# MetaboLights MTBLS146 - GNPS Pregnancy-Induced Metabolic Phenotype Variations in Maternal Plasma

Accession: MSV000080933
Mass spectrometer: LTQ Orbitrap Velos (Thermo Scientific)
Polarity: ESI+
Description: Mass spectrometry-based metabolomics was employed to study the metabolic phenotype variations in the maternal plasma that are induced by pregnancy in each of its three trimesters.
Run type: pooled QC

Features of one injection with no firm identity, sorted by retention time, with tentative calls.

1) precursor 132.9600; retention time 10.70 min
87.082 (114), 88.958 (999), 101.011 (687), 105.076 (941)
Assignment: Likely inorganic or metal-containing ion. A better scan would help confirm this. (p = 0.78)

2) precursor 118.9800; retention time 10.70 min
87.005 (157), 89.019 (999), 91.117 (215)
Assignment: Likely inorganic or metal-containing ion. A better scan would help confirm this. (p = 0.78)

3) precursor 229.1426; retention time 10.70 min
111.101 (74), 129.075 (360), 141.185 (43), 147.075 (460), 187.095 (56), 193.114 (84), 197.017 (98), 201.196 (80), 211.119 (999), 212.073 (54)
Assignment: Ion formula probably C12H21O4+. A better scan would help confirm this. Some main peaks are unassigned, so the spectrum may be mixed.

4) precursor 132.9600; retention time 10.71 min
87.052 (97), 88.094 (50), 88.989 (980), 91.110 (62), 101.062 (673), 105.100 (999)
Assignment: Likely inorganic or metal-containing ion. A better scan would help confirm this. (p = 0.78)

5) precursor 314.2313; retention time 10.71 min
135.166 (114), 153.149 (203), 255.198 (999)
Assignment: Ion formula probably C17H32NO4+. A better scan would help confirm this. (p = 0.71).
Assigned peaks: 255.198 = C15H27O3+ (C2H5NO lost)

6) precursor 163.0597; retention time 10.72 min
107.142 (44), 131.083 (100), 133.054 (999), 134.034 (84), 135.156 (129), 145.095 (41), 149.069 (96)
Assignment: Ion formula probably C6H11O5+. Some main peaks are unassigned, so the spectrum may be mixed.

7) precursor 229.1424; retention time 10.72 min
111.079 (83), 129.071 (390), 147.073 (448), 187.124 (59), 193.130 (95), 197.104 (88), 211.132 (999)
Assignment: Ion formula probably C12H21O4+. A better scan would help confirm this. (p = 0.80).
Assigned peaks: 211.132 = C12H19O3+ (H2O lost); 129.071 = C10H9+

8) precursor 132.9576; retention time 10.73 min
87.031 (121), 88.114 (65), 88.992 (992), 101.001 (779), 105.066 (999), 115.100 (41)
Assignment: Likely inorganic or metal-containing ion. A better scan would help confirm this. (p = 0.72)
